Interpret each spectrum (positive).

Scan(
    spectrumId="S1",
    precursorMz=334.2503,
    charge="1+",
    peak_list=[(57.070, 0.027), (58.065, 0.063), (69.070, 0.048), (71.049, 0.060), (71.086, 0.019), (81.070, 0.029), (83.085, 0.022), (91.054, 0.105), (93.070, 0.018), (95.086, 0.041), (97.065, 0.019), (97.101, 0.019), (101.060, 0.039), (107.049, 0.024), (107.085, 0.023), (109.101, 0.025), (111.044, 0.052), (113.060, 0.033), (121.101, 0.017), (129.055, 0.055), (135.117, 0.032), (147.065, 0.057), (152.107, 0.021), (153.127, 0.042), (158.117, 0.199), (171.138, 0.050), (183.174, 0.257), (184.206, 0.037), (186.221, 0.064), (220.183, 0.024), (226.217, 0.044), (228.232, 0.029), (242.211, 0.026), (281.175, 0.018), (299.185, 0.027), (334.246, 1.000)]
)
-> Fragments with one fitting formula: 171.138 C10H19O2+, 158.117 C8H16NO2+, 153.127 C10H17O+, 152.107 C9H14NO+, 135.117 C10H15+, 129.055 C6H9O3+, 121.101 C9H13+, 113.060 C6H9O2+, 111.044 C6H7O2+, 109.101 C8H13+, 107.085 C8H11+, 107.049 C7H7O+, 101.060 C5H9O2+, 97.101 C7H13+, 97.065 C6H9O+, 95.086 C7H11+, 93.070 C7H9+, 91.054 C7H7+, 83.085 C6H11+, 81.070 C6H9+, 71.086 C5H11+, 71.049 C4H7O+, 69.070 C5H9+, 58.065 C3H8N+, 57.070 C4H9+. Possible markers: 91.054 (benzyl or tropylium). No formula scored well. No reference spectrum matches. Eluted at 5.2 min.

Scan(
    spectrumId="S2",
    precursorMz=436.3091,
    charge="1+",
    peak_list=[(67.054, 0.036), (69.070, 0.033), (71.049, 0.076, "C4H7O+"), (71.086, 0.028), (81.070, 0.043, "C6H9+"), (83.085, 0.029), (85.065, 0.028), (89.060, 0.030), (91.054, 0.035), (93.070, 0.038), (95.086, 0.048, "C7H11+"), (97.065, 0.083, "C6H9O+"), (97.101, 0.024), (99.044, 0.021), (99.080, 0.044, "C6H11O+"), (107.085, 0.047, "C8H11+"), (109.101, 0.065, "C8H13+"), (113.096, 0.023), (125.096, 0.038), (135.117, 0.077, "C10H15+"), (153.127, 0.143, "C10H17O+"), (155.143, 0.500, "C10H19O+"), (156.146, 0.028), (171.138, 0.025), (184.206, 0.094, "C12H26N+"), (186.221, 0.068, "C12H28N+"), (200.201, 0.025), (227.128, 0.030), (228.131, 0.038), (338.341, 1.000, "C22H44NO+ (loss of H2O4S)"), (339.345, 0.140), (356.352, 0.601, "C22H46NO2+ (loss of SO3)"), (357.355, 0.093), (400.241, 0.040), (417.263, 0.022)]
)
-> Best ion formula, uncertain: C22H46NO5S+. Confidence 0.63. Eluted at 5.2 min.

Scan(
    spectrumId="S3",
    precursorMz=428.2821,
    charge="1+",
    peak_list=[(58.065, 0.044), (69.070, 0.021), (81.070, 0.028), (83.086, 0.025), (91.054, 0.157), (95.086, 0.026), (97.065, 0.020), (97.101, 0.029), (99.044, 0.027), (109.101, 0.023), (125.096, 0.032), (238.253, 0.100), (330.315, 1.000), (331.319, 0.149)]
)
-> Fragments with one fitting formula: 91.054 C7H7+. Possible markers: 91.054 (benzyl or tropylium). Ranked ion formulas (unconfirmed): C23H42NO4S+ (score 0.48, explains 92%). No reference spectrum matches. Eluted at 5.2 min.

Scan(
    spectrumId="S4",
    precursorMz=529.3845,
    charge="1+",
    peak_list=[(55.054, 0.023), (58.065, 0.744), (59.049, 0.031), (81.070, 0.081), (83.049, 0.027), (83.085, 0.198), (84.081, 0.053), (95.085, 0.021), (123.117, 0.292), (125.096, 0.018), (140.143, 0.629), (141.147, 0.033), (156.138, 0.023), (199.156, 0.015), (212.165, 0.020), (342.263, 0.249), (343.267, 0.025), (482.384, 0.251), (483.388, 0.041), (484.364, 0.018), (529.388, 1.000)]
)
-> Ranked ion formulas (unconfirmed): C28H53N2O7+ (score 0.73, explains 91%). Under C28H53N2O7+: main product ions: 342.263 C19H36NO4+, 140.143 C9H18N+, 123.117 C9H15+, 84.081 C5H10N+, 83.085 C6H11+, 81.070 C6H9+, 59.049 C3H7O+, 58.065 C3H8N+. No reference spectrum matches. Eluted at 5.2 min.

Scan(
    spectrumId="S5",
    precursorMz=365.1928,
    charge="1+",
    peak_list=[(55.055, 0.050, "C4H7+"), (58.065, 0.148), (67.054, 0.052, "C5H7+"), (69.070, 0.066, "C5H9+"), (71.049, 0.073, "C4H7O+"), (81.070, 0.107, "C6H9+"), (83.085, 0.053, "C6H11+"), (85.065, 0.079, "C5H9O+"), (91.054, 0.219, "C7H7+"), (92.058, 0.060), (93.070, 0.041, "C7H9+"), (95.085, 0.112, "C7H11+"), (97.065, 0.045, "C6H9O+"), (99.044, 0.051, "C5H7O2+"), (99.080, 0.055, "C6H11O+"), (101.060, 0.039, "C5H9O2+"), (107.049, 0.075, "C7H7O+"), (107.085, 0.067, "C8H11+"), (109.065, 0.047, "C7H9O+"), (109.101, 0.072, "C8H13+"), (119.086, 0.041, "C9H11+"), (121.101, 0.047, "C9H13+"), (123.042, 0.062, "C5H8NaO2+"), (123.080, 0.064, "C8H11O+"), (125.096, 0.054, "C8H13O+"), (126.053, 0.061), (136.112, 0.051), (153.091, 0.039, "C9H13O2+"), (171.138, 0.039, "C10H19O2+ (loss of C8H11NaO4)"), (258.280, 0.050), (262.215, 0.048), (307.272, 0.053), (326.305, 0.126), (327.309, 0.048), (347.227, 0.053), (365.193, 1.000, "precursor")]
)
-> Best ion formula, uncertain: C18H30NaO6+. A better scan would help confirm this. Confidence 0.81. Eluted at 5.3 min.

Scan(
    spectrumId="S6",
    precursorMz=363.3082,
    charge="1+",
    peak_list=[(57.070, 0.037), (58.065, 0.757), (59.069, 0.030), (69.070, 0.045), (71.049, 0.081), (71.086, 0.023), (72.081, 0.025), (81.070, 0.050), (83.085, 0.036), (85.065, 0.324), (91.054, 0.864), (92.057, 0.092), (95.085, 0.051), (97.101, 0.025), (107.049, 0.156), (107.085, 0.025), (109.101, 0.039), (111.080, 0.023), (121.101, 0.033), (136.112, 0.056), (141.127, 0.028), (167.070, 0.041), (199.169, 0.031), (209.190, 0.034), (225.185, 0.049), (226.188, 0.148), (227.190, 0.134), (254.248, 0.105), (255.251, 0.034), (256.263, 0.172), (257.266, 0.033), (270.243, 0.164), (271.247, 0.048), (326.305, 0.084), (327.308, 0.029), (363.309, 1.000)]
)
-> Fragments with one fitting formula: 136.112 C9H14N+, 107.049 C7H7O+, 95.085 C7H11+, 91.054 C7H7+, 85.065 C5H9O+, 81.070 C6H9+, 71.049 C4H7O+, 69.070 C5H9+, 58.065 C3H8N+. Possible markers: 91.054 (benzyl or tropylium). No formula scored well. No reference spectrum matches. Eluted at 5.3 min.

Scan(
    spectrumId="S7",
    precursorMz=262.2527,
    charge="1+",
    peak_list=[(58.065, 0.083, "C3H8N+"), (81.070, 0.009), (91.054, 0.331, "C7H7+ (loss of C11H25N)"), (92.057, 0.011), (93.070, 0.007), (95.086, 0.009), (99.044, 0.015), (107.085, 0.009), (119.085, 0.009), (121.101, 0.012), (135.117, 0.010), (170.190, 0.205, "C11H24N+ (loss of C7H8)"), (171.194, 0.013), (193.086, 0.013), (226.253, 0.010), (245.117, 0.052), (245.153, 0.007), (262.253, 1.000, "precursor")]
)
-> Likely formula C18H31N ([M+H]+, ion C18H32N+). Class: Benzene and substituted derivatives. Confidence 0.86. Eluted at 5.3 min.

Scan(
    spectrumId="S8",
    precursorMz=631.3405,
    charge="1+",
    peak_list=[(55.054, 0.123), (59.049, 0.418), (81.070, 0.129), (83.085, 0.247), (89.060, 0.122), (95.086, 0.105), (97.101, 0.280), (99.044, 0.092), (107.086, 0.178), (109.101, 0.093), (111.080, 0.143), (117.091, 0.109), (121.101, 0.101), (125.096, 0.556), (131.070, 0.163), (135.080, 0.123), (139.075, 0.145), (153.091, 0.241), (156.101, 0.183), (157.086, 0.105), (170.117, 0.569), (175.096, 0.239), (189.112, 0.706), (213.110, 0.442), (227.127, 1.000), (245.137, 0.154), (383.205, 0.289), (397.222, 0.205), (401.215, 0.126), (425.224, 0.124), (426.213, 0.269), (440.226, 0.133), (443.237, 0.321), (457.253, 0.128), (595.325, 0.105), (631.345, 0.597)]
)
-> Fragments with one fitting formula: 170.117 C9H16NO2+, 157.086 C8H13O3+, 156.101 C8H14NO2+, 131.070 C6H11O3+, 125.096 C8H13O+, 121.101 C9H13+, 117.091 C6H13O2+, 111.080 C7H11O+, 109.101 C8H13+, 107.086 C8H11+, 99.044 C5H7O2+, 97.101 C7H13+, 95.086 C7H11+, 89.060 C4H9O2+, 83.085 C6H11+, 81.070 C6H9+, 59.049 C3H7O+, 55.054 C4H7+. No formula scored well. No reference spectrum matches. Eluted at 5.4 min.

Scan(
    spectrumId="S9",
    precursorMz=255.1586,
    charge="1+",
    peak_list=[(55.054, 0.043, "C4H7+"), (57.070, 0.057, "C4H9+ (loss of C10H14O4)"), (58.065, 1.000), (59.069, 0.045), (67.054, 0.059, "C5H7+ (loss of C9H16O4)"), (69.070, 0.074, "C5H9+ (loss of C9H14O4)"), (71.086, 0.047, "C5H11+ (loss of C9H12O4)"), (79.054, 0.035), (81.070, 0.121, "C6H9+ (loss of C8H14O4)"), (83.085, 0.071, "C6H11+ (loss of C8H12O4)"), (93.070, 0.079, "C7H9+ (loss of C7H14O4)"), (95.085, 0.180, "C7H11+ (loss of C7H12O4)"), (97.065, 0.033), (97.101, 0.045, "C7H13+ (loss of C7H10O4)"), (99.081, 0.037), (105.070, 0.036), (107.085, 0.105, "C8H11+ (loss of C6H12O4)"), (109.101, 0.110, "C8H13+ (loss of C6H10O4)"), (119.085, 0.050, "C9H11+ (loss of C5H12O4)"), (121.101, 0.110, "C9H13+ (loss of C5H10O4)"), (123.117, 0.039), (133.101, 0.034), (135.117, 0.201, "C10H15+ (loss of C4H8O4)"), (145.101, 0.101, "C11H13+ (loss of C3H10O4)"), (163.112, 0.351, "C11H15O+ (loss of C3H8O3)"), (181.086, 0.046, "C10H13O3+ (loss of C4H10O)"), (181.122, 0.087, "C11H17O2+ (loss of C3H6O2)"), (191.179, 0.042), (201.163, 0.053), (209.116, 0.040), (211.206, 0.052), (214.253, 0.239), (227.127, 0.741, "C12H19O4+ (loss of C2H4)"), (228.131, 0.048), (237.147, 0.037), (237.184, 0.135)]
)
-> Likely formula C14H22O4 ([M+H]+, ion C14H23O4+). Confidence 0.95. Eluted at 5.4 min.

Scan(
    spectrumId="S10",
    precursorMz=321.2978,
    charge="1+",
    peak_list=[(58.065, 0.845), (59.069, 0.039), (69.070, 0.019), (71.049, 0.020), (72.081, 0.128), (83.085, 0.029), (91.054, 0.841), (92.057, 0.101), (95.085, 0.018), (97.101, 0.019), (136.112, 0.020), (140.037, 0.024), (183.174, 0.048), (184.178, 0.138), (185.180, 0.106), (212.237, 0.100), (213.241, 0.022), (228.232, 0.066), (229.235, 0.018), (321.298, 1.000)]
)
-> Tentatively benzyl-(5-hydroxydodecyl)-dimethylazanium, CCCCCCCC(O)CCCC[N+](C)(C)Cc1ccccc1 or a related isomer (C21H38NO, [M]+). Class: Benzene and substituted derivatives. The selected precursor is its M+1 isotope peak. Confidence 0.52. Eluted at 5.5 min.

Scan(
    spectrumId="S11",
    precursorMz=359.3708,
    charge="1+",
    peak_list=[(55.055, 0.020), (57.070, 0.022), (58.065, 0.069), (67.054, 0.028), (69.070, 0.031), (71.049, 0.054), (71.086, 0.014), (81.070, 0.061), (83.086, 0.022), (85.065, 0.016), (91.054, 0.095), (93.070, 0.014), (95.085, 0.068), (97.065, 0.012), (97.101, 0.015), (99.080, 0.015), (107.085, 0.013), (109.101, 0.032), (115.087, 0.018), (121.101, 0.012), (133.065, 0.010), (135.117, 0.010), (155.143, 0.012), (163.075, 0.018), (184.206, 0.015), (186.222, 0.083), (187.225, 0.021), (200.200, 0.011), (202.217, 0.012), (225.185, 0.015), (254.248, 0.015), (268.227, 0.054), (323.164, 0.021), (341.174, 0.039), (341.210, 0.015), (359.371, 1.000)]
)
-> Fragments with one fitting formula: 155.143 C10H19O+, 135.117 C10H15+, 121.101 C9H13+, 115.087 C5H11N2O+, 109.101 C8H13+, 107.085 C8H11+, 99.080 C6H11O+, 97.101 C7H13+, 97.065 C6H9O+, 95.085 C7H11+, 93.070 C7H9+, 91.054 C7H7+, 85.065 C5H9O+, 83.086 C6H11+, 81.070 C6H9+, 71.086 C5H11+, 71.049 C4H7O+, 69.070 C5H9+, 67.054 C5H7+, 58.065 C3H8N+, 57.070 C4H9+, 55.055 C4H7+. Possible markers: 91.054 (benzyl or tropylium). No formula scored well. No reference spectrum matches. Eluted at 5.5 min.

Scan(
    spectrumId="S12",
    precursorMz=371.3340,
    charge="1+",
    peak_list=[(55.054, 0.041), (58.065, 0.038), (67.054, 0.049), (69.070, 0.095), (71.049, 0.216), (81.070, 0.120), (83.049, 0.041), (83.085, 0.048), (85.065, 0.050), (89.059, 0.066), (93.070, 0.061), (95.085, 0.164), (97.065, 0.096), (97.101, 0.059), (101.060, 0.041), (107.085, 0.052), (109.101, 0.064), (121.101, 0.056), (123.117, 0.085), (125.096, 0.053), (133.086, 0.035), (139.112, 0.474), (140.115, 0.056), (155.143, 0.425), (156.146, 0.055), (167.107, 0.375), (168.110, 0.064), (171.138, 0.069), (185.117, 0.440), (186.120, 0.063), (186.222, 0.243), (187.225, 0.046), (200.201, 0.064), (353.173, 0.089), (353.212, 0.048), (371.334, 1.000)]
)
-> Fragments with one fitting formula: 171.138 C10H19O2+, 155.143 C10H19O+, 139.112 C9H15O+, 133.086 C6H13O3+, 125.096 C8H13O+, 123.117 C9H15+, 121.101 C9H13+, 109.101 C8H13+, 107.085 C8H11+, 101.060 C5H9O2+, 97.101 C7H13+, 97.065 C6H9O+, 95.085 C7H11+, 93.070 C7H9+, 89.059 C4H9O2+, 85.065 C5H9O+, 83.085 C6H11+, 83.049 C5H7O+, 81.070 C6H9+, 71.049 C4H7O+, 69.070 C5H9+, 67.054 C5H7+, 58.065 C3H8N+, 55.054 C4H7+. No formula scored well. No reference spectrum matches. Eluted at 5.5 min.

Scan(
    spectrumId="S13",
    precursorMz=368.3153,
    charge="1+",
    peak_list=[(57.034, 0.013, "C3H5O+"), (57.070, 0.013, "C4H9+"), (58.065, 0.044, "C3H8N+"), (67.054, 0.018, "C5H7+"), (69.070, 0.013, "C5H9+"), (71.049, 0.022, "C4H7O+"), (81.070, 0.031, "C6H9+"), (83.086, 0.015, "C6H11+"), (85.065, 0.016, "C5H9O+"), (93.070, 0.018, "C7H9+"), (95.085, 0.033, "C7H11+"), (97.065, 0.015, "C6H9O+"), (97.101, 0.019, "C7H13+"), (100.076, 0.051, "C5H10NO+"), (107.085, 0.025, "C8H11+"), (109.065, 0.017, "C7H9O+"), (109.101, 0.019, "C8H13+"), (113.060, 0.034, "C6H9O2+"), (121.101, 0.017, "C9H13+"), (123.080, 0.017, "C8H11O+"), (125.096, 0.019, "C8H13O+"), (127.075, 0.015, "C7H11O2+"), (151.112, 0.013, "C10H15O+"), (155.143, 0.030, "C10H19O+"), (165.091, 0.033, "C10H13O2+"), (169.122, 0.171, "C10H17O2+ (loss of C12H25NO)"), (183.101, 0.039, "C10H15O3+ (loss of C12H27N)"), (184.206, 0.020, "C12H26N+ (loss of C10H16O3)"), (186.221, 0.019, "C12H28N+ (loss of C10H14O3)"), (228.159, 0.062, "C12H22NO3+ (loss of C10H20)"), (309.184, 0.022), (323.201, 0.012), (325.216, 0.071), (351.158, 0.022), (351.195, 0.076), (368.315, 1.000, "precursor")]
)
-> Ion formula C22H42NO3+; adduct and structure open. A better scan would help confirm this. Confidence 0.91. Eluted at 5.5 min.

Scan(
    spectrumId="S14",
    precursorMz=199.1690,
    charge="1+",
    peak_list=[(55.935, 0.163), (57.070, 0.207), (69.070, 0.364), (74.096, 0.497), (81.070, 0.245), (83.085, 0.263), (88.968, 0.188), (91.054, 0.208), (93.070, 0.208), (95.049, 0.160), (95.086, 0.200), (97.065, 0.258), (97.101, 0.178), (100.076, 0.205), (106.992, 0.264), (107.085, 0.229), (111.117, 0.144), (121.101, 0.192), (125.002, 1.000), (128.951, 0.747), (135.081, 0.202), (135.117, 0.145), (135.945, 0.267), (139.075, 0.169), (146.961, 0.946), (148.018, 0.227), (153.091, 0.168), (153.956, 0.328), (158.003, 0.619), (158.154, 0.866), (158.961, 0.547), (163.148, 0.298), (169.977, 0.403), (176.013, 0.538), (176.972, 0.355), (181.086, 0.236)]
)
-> Likely formula C12H22O2 ([M+H]+, ion C12H23O2+). Some main peaks are unassigned, so the spectrum may be mixed. Eluted at 5.5 min.

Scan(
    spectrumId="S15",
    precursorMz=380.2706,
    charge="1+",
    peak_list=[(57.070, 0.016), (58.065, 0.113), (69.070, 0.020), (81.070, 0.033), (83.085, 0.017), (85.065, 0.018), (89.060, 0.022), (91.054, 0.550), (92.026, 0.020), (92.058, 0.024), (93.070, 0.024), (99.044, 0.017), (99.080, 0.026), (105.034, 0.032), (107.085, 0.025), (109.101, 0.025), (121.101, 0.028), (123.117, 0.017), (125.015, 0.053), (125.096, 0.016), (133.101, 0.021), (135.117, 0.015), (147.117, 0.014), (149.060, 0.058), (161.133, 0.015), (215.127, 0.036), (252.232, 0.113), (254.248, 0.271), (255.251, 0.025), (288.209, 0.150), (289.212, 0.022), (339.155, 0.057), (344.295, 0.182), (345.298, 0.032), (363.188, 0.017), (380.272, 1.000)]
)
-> Fragments with one fitting formula: 121.101 C9H13+, 91.054 C7H7+, 81.070 C6H9+, 58.065 C3H8N+. Possible markers: 91.054 (benzyl or tropylium). No formula scored well. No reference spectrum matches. Eluted at 5.5 min.

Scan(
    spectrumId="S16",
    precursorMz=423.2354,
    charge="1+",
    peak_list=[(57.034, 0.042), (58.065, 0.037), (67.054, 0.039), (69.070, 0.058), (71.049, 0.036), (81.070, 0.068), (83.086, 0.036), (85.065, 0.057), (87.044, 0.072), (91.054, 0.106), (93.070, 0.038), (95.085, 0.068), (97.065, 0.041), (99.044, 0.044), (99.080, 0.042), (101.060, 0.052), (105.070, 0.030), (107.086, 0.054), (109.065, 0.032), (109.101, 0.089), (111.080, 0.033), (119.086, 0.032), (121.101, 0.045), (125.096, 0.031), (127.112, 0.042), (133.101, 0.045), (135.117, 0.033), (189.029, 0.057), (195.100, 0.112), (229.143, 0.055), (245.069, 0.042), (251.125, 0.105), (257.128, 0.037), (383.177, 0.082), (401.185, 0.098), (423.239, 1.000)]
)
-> Fragments with one fitting formula: 135.117 C10H15+, 133.101 C10H13+, 127.112 C8H15O+, 125.096 C8H13O+, 121.101 C9H13+, 119.086 C9H11+, 111.080 C7H11O+, 109.101 C8H13+, 109.065 C7H9O+, 107.086 C8H11+, 105.070 C8H9+, 101.060 C5H9O2+, 99.080 C6H11O+, 99.044 C5H7O2+, 97.065 C6H9O+, 95.085 C7H11+, 93.070 C7H9+, 91.054 C7H7+, 87.044 C4H7O2+, 85.065 C5H9O+, 83.086 C6H11+, 81.070 C6H9+, 71.049 C4H7O+, 69.070 C5H9+, 67.054 C5H7+, 58.065 C3H8N+, 57.034 C3H5O+. Possible markers: 91.054 (benzyl or tropylium). No formula scored well. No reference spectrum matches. Eluted at 5.5 min.

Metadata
Source given for the study: built environment
Mass spectrometer: Q Exactive
Material: plastic surface swab
Surface location: water_fountain
Extract: 50% ethanol
Setting: research building
Method: C18 positive ESI Q Exactive Plus
Title: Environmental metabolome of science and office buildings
Tags: built environment
Repository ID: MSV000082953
